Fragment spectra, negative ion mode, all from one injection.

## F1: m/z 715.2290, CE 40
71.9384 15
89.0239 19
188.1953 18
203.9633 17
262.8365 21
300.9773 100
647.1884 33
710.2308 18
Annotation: Tentative composition C28H43O21-. This ion alone may not settle the call. Some main peaks are unassigned, so the spectrum may be mixed. The spectrum may be mixed. tR 287 s.

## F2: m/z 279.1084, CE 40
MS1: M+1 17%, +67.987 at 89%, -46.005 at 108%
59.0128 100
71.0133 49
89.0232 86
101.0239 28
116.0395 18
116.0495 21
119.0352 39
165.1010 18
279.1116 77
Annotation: Formula candidates: C11H19O8- 0.87. Assuming C11H19O8-: assigned ions: 119.0352 C4H7O4-, 101.0239 C4H5O3-, 89.0232 C3H5O3-, 71.0133 C3H3O2-, 59.0128 C2H3O2-. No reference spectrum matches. tR 288 s.

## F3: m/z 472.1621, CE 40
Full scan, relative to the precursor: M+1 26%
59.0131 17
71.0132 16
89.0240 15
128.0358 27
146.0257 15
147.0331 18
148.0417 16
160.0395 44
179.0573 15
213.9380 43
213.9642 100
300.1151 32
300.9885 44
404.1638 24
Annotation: No confident formula. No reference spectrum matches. tR 289 s.

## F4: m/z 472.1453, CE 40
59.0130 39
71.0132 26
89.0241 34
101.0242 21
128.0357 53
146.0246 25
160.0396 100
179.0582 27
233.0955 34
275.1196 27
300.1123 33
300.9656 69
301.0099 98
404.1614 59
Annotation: No confident formula. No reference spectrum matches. The spectrum may be mixed. tR 289 s.

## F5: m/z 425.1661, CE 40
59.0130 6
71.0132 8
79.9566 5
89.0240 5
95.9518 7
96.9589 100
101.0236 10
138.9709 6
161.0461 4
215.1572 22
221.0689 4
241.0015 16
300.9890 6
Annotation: Tentative composition C17H29O12-. This ion alone may not settle the call. Some main peaks are unassigned, so the spectrum may be mixed. The spectrum may be mixed. tR 289 s.

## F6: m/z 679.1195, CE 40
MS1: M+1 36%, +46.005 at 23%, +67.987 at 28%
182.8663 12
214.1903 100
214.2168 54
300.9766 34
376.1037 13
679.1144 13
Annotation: Reads as inorganic or metal-containing ion. A better scan would help confirm this. Estimated probability 0.78. tR 289 s.

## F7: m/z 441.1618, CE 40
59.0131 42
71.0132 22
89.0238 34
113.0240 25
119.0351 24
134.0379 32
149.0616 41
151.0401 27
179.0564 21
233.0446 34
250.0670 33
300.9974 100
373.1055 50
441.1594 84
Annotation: Tentative composition C17H29O13-. The spectrum may be mixed. tR 289 s.

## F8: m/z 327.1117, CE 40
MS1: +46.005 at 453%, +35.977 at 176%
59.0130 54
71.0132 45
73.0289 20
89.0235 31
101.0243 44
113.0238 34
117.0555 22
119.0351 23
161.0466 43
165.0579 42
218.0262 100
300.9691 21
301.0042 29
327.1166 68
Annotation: Mass differences fit C6H10O5 to 165.0579. No confident formula. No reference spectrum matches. tR 289 s.

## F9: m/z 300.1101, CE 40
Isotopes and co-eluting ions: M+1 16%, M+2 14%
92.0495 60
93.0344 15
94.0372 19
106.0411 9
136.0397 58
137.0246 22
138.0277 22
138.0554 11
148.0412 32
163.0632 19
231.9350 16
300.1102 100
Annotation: Mass differences fit C6H10O5 to 138.0554. No confident formula. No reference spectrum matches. tR 290 s.

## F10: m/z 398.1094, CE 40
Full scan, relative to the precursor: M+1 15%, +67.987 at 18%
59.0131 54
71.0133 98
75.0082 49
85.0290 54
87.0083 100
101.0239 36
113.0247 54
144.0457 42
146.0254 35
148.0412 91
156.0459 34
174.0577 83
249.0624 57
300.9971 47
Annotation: No confident formula. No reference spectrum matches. tR 290 s.

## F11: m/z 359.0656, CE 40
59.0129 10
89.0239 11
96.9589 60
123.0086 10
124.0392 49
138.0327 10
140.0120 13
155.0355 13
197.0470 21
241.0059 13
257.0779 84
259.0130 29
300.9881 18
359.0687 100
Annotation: No confident formula. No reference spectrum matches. The spectrum may be mixed. tR 290 s.

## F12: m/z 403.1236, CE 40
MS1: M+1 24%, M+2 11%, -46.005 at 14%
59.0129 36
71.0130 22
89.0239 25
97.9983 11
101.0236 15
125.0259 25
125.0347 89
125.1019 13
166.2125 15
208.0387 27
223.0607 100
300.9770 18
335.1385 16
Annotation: The ion is C17H23O11-. A better scan would help confirm this. tR 291 s.

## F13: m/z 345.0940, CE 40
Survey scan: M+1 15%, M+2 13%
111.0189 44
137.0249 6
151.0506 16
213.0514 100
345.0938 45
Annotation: C13H17N2O9-; most likely C13H18N2O9 as [M-H]-. No structure assigned. tR 291 s.

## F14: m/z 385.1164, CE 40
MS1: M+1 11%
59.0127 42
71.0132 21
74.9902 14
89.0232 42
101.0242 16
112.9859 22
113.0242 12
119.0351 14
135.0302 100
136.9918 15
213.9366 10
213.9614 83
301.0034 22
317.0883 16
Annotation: Tentative composition C14H23O12-. What was isolated is the M+2 isotope of that ion. tR 292 s.

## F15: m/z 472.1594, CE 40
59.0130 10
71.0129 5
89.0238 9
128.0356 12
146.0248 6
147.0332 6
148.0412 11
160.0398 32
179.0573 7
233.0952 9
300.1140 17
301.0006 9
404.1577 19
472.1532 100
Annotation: Reads as metal adduct ion. Estimated probability 0.50. The spectrum may be mixed. tR 292 s.

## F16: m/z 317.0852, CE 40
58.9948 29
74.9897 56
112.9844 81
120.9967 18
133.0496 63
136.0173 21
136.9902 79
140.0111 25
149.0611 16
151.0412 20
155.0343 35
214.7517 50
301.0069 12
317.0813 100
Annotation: No confident formula. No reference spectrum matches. The spectrum may be mixed. tR 292 s.

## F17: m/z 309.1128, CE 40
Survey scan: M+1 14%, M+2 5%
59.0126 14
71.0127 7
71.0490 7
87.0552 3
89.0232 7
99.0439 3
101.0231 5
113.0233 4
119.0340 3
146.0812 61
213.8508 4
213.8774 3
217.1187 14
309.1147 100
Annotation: No confident formula. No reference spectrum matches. tR 292 s.

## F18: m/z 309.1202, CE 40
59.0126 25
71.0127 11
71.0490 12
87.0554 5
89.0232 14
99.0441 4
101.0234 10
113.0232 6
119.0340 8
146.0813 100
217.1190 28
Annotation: Formula candidates: C13H17N4O5- 0.43. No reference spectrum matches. The spectrum may be mixed. tR 292 s.

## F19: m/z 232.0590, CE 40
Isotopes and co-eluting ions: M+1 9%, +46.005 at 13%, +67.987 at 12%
72.0080 8 C2H2NO2-
99.9248 5
147.0442 34 C9H7O2- (piece *C(Cc1ccccc1)C(=O)O)
164.0709 100 C9H10NO2-
187.9408 4
217.9003 4
232.0616 7
Annotation: [M-H+HCOONa]- of C9H11NO2, probably Phenylalanine, NC(Cc1ccccc1)C(=O)O. Class: Carboxylic acids and derivatives. This ion alone may not settle the call. Estimated probability 0.89. tR 292 s.

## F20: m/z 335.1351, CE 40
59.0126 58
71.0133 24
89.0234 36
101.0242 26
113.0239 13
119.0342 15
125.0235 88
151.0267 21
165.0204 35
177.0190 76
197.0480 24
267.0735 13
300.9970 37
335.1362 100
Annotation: No confident formula. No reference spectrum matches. The spectrum may be mixed. tR 292 s.

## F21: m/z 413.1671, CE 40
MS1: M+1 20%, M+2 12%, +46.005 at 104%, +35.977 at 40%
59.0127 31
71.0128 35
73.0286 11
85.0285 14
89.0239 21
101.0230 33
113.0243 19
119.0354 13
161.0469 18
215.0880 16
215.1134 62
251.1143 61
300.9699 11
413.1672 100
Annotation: No confident formula. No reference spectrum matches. tR 293 s.

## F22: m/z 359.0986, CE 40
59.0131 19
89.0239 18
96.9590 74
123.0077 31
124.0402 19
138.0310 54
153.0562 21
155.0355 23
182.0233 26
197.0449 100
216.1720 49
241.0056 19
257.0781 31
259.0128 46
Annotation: The ion is C15H19O10-. The spectrum may be mixed. tR 293 s.

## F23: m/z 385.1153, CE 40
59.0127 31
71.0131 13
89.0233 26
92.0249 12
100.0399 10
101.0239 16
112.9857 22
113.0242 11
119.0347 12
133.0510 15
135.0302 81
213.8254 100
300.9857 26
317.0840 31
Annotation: No confident formula. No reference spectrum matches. The spectrum may be mixed. tR 293 s.

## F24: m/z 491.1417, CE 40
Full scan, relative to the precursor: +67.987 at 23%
59.0128 13 C2H3O2-
71.0129 16 C3H3O2-
89.0240 20 C3H5O3-
101.0242 15 C4H5O3-
108.0216 11 C6H4O2-•
123.0452 34 C7H7O2-
152.0124 24
161.1851 9
167.0343 100 C8H7O4-
179.0564 13
213.7710 9
213.8117 55
213.8501 22
300.9765 13
Annotation: The ion is C20H27O14-. A better scan would help confirm this. Estimated probability 0.91. tR 293 s.

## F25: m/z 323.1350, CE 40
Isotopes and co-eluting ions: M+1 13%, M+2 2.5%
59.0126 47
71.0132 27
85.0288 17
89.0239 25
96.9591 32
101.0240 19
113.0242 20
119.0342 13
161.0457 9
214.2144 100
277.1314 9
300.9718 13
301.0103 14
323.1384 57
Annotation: No confident formula. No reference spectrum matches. tR 293 s.

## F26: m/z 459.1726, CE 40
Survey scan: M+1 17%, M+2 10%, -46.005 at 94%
59.0130 14 C2H3O2-
71.0131 19 C3H3O2-
85.0282 15 C4H5O2-
101.0240 27 C4H5O3-
160.1096 14
169.1014 15 C13H13-
216.1120 81
216.1389 60
251.1154 19
300.9780 22
413.1648 100 C16H29O12-
Annotation: Tentative composition C17H31O14-. Estimated probability 0.65. tR 293 s.

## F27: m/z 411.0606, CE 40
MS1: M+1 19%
59.0130 5 C2H3O2-
79.9568 6
89.0240 5 C3H5O3-
95.9518 5
96.9589 83 HO4S-
137.0608 6 C8H9O2-
138.9702 5 C2H3O5S-
203.0337 7 C11H7O4-
215.0147 42
225.0092 4
241.0031 18
300.9846 10 C7H9O11S-
336.6638 4
411.0596 100 C14H19O12S- (precursor)
Annotation: Tentative composition C14H19O12S-. A better scan would help confirm this. Estimated probability 0.72. tR 293 s.

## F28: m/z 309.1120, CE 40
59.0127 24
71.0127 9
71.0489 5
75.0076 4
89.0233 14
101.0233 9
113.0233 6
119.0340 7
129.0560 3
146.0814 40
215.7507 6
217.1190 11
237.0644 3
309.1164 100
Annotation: No confident formula. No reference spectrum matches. The spectrum may be mixed. tR 294 s.

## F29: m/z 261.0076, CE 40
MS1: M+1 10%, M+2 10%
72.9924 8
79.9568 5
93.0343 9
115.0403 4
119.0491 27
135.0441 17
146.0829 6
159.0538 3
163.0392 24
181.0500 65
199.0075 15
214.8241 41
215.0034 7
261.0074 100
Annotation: Mass differences fit SO3 to 181.0500. No confident formula. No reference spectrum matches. tR 294 s.

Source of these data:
Sample origin: Triticum aestivum
Instrument: Thermo Q Exactive HF-X Orbitrap
Run details: method: negative polarity, C18; extract: 80% methanol; material: grain; strain: Zhoumai 22; sample source: wheat grains; cultivar: ZM22
Study: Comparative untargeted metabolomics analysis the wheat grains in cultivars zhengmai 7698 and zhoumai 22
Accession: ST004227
